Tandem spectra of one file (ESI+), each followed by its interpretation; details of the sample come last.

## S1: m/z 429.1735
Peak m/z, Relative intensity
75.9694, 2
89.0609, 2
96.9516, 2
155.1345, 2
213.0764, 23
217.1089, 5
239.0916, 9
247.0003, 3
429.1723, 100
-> C18H30NaO10+; most likely C18H30O10 as [M+Na]+. No structure assigned. A better scan would help confirm this. Estimated probability 0.75. RT = 3.0 min.
Peaks: 89.0609 C4H9O2+; 213.0764 C10H13O5+; 239.0916 C12H15O5+ (loss of C6H15NaO5); 429.1723 precursor

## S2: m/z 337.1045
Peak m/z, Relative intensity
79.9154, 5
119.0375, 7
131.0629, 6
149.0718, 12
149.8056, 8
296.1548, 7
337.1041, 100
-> Ion formula C18H18NaO5+; adduct and structure open. Another ion of the same compound would help confirm this. RT = 3.7 min

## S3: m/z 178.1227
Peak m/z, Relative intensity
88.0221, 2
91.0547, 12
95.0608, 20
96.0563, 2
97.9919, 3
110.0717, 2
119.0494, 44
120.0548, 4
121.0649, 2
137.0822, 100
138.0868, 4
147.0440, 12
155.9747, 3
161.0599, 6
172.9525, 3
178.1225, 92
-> Ion formula C11H16NO+; adduct and structure open. A better scan would help confirm this. RT = 3.0 min

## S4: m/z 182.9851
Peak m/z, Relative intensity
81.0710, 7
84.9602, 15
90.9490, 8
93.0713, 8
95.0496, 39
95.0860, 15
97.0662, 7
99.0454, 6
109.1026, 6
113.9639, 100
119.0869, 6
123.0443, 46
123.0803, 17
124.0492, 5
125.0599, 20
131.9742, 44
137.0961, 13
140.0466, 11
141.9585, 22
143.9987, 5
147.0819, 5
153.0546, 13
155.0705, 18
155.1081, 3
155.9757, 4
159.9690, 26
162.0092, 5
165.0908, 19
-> Reads as iron adduct ion (FeC5H7N2O2+). A better scan would help confirm this. Estimated probability 0.76. RT = 3.1 min

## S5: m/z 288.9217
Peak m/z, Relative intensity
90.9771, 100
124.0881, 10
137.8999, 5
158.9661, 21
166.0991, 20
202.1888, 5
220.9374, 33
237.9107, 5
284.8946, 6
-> Likely inorganic or metal-containing ion. Estimated probability 0.80. RT = 3.6 min

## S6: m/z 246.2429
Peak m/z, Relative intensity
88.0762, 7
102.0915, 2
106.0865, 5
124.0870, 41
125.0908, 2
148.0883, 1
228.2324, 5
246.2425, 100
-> Ion formula C14H32NO2+; adduct and structure open. RT = 3.7 min

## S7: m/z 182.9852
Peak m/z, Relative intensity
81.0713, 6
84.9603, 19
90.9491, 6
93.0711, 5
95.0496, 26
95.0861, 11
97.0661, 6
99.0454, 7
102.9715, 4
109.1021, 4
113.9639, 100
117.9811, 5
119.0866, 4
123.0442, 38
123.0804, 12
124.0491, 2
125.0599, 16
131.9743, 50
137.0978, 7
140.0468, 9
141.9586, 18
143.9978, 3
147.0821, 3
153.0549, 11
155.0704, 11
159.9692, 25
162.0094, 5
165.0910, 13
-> Reads as iron adduct ion (FeC5H7N2O2+). Estimated probability 0.78. RT = 3.8 min

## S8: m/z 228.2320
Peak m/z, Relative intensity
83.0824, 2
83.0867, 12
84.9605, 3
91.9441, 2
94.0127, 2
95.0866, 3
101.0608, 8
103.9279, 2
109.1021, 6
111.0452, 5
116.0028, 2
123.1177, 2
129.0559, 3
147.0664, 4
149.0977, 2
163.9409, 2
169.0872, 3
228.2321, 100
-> Ion formula probably C14H30NO+. A better scan would help confirm this. RT = 3.0 min

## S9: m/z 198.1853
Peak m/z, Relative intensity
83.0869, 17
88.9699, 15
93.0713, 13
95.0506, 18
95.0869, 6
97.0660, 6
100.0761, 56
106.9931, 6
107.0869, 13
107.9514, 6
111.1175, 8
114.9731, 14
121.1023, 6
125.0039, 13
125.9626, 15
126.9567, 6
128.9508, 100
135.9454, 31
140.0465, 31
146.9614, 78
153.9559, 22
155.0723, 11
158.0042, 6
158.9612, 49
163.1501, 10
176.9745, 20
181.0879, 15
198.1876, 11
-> Ion formula C12H24NO+; adduct and structure open. A better scan would help confirm this. Some main peaks are unassigned, so the spectrum may be mixed. RT = 3.8 min

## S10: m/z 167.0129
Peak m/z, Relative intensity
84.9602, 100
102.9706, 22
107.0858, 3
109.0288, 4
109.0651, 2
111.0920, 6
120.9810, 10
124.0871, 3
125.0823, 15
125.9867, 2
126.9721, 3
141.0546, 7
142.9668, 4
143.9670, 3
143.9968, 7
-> Likely inorganic or metal-containing ion. Estimated probability 0.80. RT = 3.3 min

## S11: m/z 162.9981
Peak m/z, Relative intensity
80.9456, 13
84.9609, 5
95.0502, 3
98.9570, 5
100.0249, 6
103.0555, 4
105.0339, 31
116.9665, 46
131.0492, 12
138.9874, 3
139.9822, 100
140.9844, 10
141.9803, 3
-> Likely inorganic or metal-containing ion. Estimated probability 0.80. RT = 3.0 min

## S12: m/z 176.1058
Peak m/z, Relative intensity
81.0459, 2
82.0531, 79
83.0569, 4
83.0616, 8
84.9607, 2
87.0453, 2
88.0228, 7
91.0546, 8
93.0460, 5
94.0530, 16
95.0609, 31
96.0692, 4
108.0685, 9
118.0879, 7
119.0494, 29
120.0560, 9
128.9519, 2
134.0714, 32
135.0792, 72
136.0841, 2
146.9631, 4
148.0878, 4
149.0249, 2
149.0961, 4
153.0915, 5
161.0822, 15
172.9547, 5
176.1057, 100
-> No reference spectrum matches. Formula: undetermined. Fragments with one fitting formula: 134.0714 C7H8N3+, 120.0560 C6H6N3+, 91.0546 C7H7+. RT = 3.2 min

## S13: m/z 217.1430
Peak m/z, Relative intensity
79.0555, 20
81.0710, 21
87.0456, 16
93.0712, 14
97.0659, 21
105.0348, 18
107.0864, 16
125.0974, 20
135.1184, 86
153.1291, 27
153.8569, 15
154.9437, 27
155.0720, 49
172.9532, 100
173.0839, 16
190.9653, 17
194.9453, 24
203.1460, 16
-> Ion formula C11H21O4+; adduct and structure open. A better scan would help confirm this. RT = 3.6 min

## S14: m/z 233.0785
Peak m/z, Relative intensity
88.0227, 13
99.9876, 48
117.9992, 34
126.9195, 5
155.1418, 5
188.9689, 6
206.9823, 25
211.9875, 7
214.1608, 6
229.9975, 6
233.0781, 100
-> Ion formula C11H14NaO4+; adduct and structure open. Another ion of the same compound would help confirm this. Some main peaks are unassigned, so the spectrum may be mixed. RT = 3.0 min

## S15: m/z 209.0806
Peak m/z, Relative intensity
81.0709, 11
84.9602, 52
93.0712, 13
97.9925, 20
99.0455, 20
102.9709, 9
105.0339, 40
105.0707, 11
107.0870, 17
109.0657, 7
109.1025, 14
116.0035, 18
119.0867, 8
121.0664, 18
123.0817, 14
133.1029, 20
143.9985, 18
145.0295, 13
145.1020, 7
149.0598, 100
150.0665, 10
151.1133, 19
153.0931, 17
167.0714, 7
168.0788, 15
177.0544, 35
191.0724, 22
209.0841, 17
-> C11H13O4+; most likely C11H12O4 as [M+H]+. No structure assigned. RT = 3.4 min

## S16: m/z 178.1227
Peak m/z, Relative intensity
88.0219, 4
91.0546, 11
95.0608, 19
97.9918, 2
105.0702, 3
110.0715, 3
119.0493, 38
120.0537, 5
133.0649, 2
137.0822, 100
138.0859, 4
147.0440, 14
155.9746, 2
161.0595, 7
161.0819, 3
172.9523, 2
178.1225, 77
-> Ion formula C11H16NO+; adduct and structure open. A better scan would help confirm this. RT = 3.5 min

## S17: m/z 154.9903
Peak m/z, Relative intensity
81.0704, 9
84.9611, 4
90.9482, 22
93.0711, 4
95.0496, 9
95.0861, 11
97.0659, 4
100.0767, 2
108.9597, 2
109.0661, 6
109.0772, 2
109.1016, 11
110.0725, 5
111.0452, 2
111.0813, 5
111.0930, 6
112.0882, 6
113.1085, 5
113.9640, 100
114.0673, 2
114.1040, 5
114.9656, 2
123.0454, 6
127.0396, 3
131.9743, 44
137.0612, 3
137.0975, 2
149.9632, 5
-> Reads as iron adduct ion (FeC4H7N2O+). Estimated probability 0.92. RT = 3.1 min

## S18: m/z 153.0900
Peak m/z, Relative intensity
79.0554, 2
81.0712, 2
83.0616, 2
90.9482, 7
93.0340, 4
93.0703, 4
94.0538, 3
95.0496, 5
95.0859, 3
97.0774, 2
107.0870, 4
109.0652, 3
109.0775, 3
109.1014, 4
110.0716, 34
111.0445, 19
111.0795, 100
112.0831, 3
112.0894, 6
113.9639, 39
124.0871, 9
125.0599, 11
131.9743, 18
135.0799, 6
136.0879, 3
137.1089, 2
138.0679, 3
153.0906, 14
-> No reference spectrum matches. Formula: undetermined. Mass differences fit C2H4 to 125.0599, C2H2O to 111.0795, C3H6 to 111.0445. Fragments with one fitting formula: 125.0599 C7H9O2+, 124.0871 C6H10N3+, 111.0445 C6H7O2+, 110.0716 C5H8N3+, 95.0496 C6H7O+. RT = 3.3 min

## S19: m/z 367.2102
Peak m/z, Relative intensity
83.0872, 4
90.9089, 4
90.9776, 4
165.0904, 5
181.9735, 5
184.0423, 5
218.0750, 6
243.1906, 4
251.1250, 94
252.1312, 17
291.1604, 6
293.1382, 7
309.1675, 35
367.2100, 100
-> Ion formula probably C18H32NaO6+. A better scan would help confirm this. RT = 3.0 min

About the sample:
Source given for the study: environmental samples
Instrument: Q Exactive
Study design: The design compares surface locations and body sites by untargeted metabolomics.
Preparation in this study: Swab extracts analysed by LC-MS/MS on a Q Exactive.
Material: car surface swab
Study: MS Human habitat Group 3
